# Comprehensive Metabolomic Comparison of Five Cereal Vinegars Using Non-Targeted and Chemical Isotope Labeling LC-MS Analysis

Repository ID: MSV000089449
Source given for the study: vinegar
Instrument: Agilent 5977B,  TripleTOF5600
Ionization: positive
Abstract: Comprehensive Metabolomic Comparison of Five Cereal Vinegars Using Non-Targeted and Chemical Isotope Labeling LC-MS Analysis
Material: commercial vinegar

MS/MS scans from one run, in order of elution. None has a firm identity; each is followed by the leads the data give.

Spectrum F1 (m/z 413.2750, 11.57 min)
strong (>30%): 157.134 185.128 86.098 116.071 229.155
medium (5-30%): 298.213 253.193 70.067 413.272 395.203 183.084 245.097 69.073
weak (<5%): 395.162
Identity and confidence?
[M+H]+ of C20H36N4O5; a weak lead is CCC(C)C(N)C(=O)NC(CC(C)C)C(=O)NC(C)C(=O)N1CCCC1C(=O)O or something close to it. Class: Polypeptides. Confidence 0.52.
Annotated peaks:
  116.071 C5H10NO2+
  157.134 C8H17N2O+
  185.128 C9H17N2O2+
  229.155 C11H21N2O3+ (loss of C9H16N2O2)
  253.193 C14H25N2O2+ (loss of C6H12N2O3)
  298.213 C15H28N3O3+ (loss of C5H9NO2)

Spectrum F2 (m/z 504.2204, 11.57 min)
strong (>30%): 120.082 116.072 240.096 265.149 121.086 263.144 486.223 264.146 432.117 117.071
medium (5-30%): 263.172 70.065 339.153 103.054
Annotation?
Ion formula probably C24H31N4O8+. What was isolated is the M+1 isotope of that ion. Confidence 0.56.

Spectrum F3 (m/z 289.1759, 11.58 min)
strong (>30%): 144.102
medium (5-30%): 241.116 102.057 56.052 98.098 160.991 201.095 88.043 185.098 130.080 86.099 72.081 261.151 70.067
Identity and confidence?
Ion C13H25N2O5+, likely [M+H]+ of C13H24N2O5; structure open.

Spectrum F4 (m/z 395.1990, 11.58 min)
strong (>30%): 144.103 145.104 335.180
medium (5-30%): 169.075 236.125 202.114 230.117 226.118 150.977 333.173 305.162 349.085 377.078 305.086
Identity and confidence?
Ion C19H28N3O6+, likely [M+H]+ of C19H27N3O6; structure open. What was isolated is the M+1 isotope of that ion. Confidence 0.82.

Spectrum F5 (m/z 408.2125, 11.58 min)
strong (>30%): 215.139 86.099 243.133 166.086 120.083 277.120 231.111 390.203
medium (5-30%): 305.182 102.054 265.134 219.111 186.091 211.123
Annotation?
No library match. No formula scored well. Precursor loses H2O to 390.203.

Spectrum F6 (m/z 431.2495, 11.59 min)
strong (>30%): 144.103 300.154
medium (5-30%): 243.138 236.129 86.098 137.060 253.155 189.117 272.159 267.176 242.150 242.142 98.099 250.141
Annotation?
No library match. No formula scored well. Small ions: 144.103 C7H14NO2+.

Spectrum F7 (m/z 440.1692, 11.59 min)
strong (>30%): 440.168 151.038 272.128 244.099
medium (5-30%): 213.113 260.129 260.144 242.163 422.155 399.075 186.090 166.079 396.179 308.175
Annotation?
Ion formula probably C24H26NO7+. Confidence 0.78.
Annotated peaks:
  151.038 C8H7O3+
  166.079 C13H10+•
  213.113 C11H17O4+
  244.099 C14H14NO3+ (loss of C10H12O4)
  260.129 C15H18NO3+ (loss of C9H8O4)
  260.144 C19H18N+ (loss of C5H8O7)
  272.128 C16H18NO3+ (loss of C8H8O4)
  396.179 C23H26NO5+ (loss of CO2)
  440.168 precursor

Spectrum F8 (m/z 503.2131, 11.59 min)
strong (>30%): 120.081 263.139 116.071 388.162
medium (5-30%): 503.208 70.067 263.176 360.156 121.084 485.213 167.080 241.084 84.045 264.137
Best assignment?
Ion C24H31N4O8+, likely [M+H]+ of C24H30N4O8; structure open. Confidence 0.74.
Candidates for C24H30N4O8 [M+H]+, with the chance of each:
  O=C(O)CCC(NC(=O)C1CCC(=O)N1)C(=O)NC(Cc1ccccc1)C(=O)N1CCCC1C(=O)O (in silico) (11%)
  not listed (89%)
Annotated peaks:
  84.045 C4H6NO+
  116.071 C5H10NO2+
  120.081 C8H10N+
  241.084 C10H13N2O5+
  263.139 C14H19N2O3+
  263.176 C15H23N2O2+
  360.156 C18H22N3O5+ (loss of C6H9NO3)

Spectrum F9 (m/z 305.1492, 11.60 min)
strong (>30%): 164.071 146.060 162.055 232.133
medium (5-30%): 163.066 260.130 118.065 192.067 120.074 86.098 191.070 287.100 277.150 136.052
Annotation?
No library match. Tentative formulas, best first: C16H21N2O4+ (score 0.55, explains 62%). If right, neutral C16H20N2O4, [M+H]+. Under C16H21N2O4+: peaks explained: 260.130 C15H18NO3+, 232.133 C14H18NO2+, 192.067 C10H10NO3+, 191.070 C11H11O3+, 164.071 C9H10NO2+, 162.055 C9H8NO2+, 146.060 C9H8NO+, 118.065 C8H8N+. Precursor loses CH3NO to 260.130.

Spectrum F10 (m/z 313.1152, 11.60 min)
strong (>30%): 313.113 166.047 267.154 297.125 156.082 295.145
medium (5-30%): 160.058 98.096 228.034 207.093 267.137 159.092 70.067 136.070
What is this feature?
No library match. No formula scored well. Small ions: 159.092 C10H11N2+, 156.082 C11H10N+, 98.096 C6H12N+. Commonly read as 159.092 (tryptophan immonium), though other structures fit.

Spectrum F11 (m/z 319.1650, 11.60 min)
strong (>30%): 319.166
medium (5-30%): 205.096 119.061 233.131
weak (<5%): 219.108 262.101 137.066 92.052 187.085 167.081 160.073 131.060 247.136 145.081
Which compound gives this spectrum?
Ion formula probably C17H23N2O4+.

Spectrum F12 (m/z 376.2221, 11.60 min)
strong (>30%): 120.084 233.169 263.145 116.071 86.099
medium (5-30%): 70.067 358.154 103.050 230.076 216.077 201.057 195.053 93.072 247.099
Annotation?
Ion C20H30N3O4+, likely [M+H]+ of C20H29N3O4; structure open.

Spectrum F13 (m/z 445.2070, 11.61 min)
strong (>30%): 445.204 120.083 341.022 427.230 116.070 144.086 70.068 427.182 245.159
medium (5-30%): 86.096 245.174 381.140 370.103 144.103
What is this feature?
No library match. No formula scored well. Small ions: 144.103 C7H14NO2+, 116.070 C5H10NO2+, 86.096 C5H12N+. Commonly read as 86.096 (leucine or isoleucine immonium), though other structures fit.

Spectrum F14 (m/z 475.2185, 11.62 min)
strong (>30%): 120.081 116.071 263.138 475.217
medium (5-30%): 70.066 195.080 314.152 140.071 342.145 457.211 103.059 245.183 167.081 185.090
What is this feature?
Ion C23H31N4O7+, likely [M+H]+ of C23H30N4O7; structure open. Confidence 0.75.
Candidates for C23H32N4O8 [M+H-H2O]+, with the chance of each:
  CC(O)C(NC(=O)C(N)CCC(=O)O)C(=O)NC(Cc1ccccc1)C(=O)N1CCCC1C(=O)O (in silico) (13%)
  not listed (87%)
Annotated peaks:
  70.066 C4H8N+
  116.071 C5H10NO2+
  120.081 C8H10N+
  140.071 C7H10NO2+
  167.081 C8H11N2O2+
  263.138 C14H19N2O3+
  342.145 C18H20N3O4+ (loss of C5H11NO3)
  457.211 C23H29N4O6+ (loss of H2O)
  475.217 precursor

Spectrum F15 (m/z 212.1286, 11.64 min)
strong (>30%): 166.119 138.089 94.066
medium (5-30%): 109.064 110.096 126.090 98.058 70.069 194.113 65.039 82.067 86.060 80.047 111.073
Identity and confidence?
Composition C11H18NO3+; not identified further. This scan alone may not settle the call. Much of the strong signal is not assigned to this ion.

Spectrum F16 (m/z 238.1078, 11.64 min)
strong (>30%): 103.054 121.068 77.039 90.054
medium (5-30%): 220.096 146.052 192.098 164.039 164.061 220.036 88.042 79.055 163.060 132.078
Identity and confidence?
Ion formula probably C12H16NO4+. Confidence 0.72.
Annotated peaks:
  77.039 C6H5+ (loss of C6H11NO4)
  79.055 C6H7+ (loss of C6H9NO4)
  90.054 C3H8NO2+ (loss of C9H8O2)
  103.054 C8H7+ (loss of C4H9NO4)
  220.096 C12H14NO3+ (loss of H2O)

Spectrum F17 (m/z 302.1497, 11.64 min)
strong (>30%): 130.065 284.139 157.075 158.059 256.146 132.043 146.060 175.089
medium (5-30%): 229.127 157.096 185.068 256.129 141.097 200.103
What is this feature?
[M+H]+ of C16H19N3O3; a weak lead is CC(C)C1NC(=O)C2CC3(O)c4ccccc4NC3N2C1=O or something close to it. Confidence 0.55.
Candidates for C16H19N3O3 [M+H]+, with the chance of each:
  CC(C)C1NC(=O)C2CC3(O)c4ccccc4NC3N2C1=O (55%)
  not listed (45%)
Annotated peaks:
  130.065 C9H8N+ (loss of C7H12N2O3)
  146.060 C9H8NO+ (loss of C7H12N2O2)
  158.059 C10H8NO+ (loss of C6H12N2O2)
  200.103 C8H14N3O3+ (loss of C8H6)
  256.146 C15H18N3O+ (loss of CH2O2)
  284.139 C16H18N3O2+ (loss of H2O)

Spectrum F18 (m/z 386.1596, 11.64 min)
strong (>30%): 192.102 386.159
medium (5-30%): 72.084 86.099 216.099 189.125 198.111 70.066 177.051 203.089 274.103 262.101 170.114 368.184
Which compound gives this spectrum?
Ion C21H24NO6+, likely [M+H]+ of C21H23NO6; structure open. Confidence 0.80.
Annotated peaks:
  70.066 C4H8N+
  192.102 C11H14NO2+ (loss of C10H10O4)
  386.159 precursor

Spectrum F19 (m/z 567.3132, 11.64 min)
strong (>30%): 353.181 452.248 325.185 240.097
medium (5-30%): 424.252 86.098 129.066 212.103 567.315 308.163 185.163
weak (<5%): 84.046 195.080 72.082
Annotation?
Ion formula probably C26H43N6O8+. This scan alone may not settle the call. Confidence 0.70.
Annotated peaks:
  84.046 C4H6NO+
  129.066 C5H9N2O2+
  195.080 C14H11O+
  212.103 C9H14N3O3+
  353.181 C16H25N4O5+
  452.248 C21H34N5O6+ (loss of C5H9NO2)
  567.315 precursor

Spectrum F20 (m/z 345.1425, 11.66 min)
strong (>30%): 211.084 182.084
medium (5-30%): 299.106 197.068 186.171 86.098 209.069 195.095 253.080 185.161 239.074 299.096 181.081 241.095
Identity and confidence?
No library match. No formula scored well.

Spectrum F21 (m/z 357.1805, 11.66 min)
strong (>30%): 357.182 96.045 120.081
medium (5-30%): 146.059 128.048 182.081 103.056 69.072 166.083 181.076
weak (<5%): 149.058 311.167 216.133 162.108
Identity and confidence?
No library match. No formula scored well. Small ions: 120.081 C8H10N+, 96.045 C5H6NO+. Commonly read as 120.081 (phenylalanine immonium), though other structures fit.

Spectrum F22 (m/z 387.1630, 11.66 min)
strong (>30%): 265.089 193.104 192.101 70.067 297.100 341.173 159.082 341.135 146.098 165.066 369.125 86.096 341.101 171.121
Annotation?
Ion formula probably C21H24NO6+. What was isolated is the M+1 isotope of that ion.

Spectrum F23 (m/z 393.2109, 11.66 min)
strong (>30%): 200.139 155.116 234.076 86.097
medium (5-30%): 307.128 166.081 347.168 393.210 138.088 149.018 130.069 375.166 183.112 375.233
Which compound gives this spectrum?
Ion C19H29N4O5+, likely [M+H]+ of C19H28N4O5; structure open. Confidence 0.71.
Candidates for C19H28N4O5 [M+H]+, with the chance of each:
  Leu-Asn-Phe, CC(C)CC(N)C(=O)NC(CC(N)=O)C(=O)NC(Cc1ccccc1)C(=O)O (12%)
  Gln-Val-Phe, CC(C)C(NC(=O)C(N)CCC(N)=O)C(=O)NC(Cc1ccccc1)C(=O)O (11%)
  Asn-Leu-Phe, CC(C)CC(NC(=O)C(N)CC(N)=O)C(=O)NC(Cc1ccccc1)C(=O)O (10%)
  Asn-Ile-Phe, CCC(C)C(NC(=O)C(N)CC(N)=O)C(=O)NC(Cc1ccccc1)C(=O)O (5%)
  not listed (62%)
Annotated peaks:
  86.097 C5H12N+
  138.088 C3H12N3O3+
  183.112 C9H15N2O2+
  200.139 C9H18N3O2+ (loss of C10H11NO3)
  234.076 C12H12NO4+ (loss of C7H17N3O)
  307.128 C15H19N2O5+ (loss of C4H10N2)
  393.210 precursor

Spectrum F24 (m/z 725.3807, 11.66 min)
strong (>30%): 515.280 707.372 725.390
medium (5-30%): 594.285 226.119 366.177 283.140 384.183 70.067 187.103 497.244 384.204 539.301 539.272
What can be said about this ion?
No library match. Tentative formulas, best first: C38H58N2NaO8S+ (score 0.26, explains 96%). Precursor loses H2O to 707.372.

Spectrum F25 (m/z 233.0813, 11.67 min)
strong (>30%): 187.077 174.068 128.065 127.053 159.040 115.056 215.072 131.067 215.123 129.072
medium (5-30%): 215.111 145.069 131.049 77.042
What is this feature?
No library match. No formula scored well. Precursor loses H2O to 215.072, CH2O2 to 187.077.

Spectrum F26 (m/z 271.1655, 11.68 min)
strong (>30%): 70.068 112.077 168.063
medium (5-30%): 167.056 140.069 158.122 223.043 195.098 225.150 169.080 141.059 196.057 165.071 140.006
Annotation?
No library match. No formula scored well. Small ions: 112.077 C6H10NO+.

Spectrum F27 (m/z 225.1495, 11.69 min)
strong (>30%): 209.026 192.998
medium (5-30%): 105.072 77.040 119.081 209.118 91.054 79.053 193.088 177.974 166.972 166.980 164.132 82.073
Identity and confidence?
Ion formula probably C13H21O3+. The call may need more than this one scan. Much of the strong signal is not assigned to this ion.

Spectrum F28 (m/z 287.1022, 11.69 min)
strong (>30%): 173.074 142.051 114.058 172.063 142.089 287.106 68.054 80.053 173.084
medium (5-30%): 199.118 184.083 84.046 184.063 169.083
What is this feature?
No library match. No formula scored well. Small ions: 142.051 C6H8NO3+.

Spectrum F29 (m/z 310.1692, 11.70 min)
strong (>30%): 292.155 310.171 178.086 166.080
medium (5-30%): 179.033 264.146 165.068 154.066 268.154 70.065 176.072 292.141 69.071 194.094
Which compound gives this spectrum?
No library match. No formula scored well. Small ions: 70.065 C4H8N+, 69.071 C5H9+. Commonly read as 70.065 (proline immonium), though other structures fit.
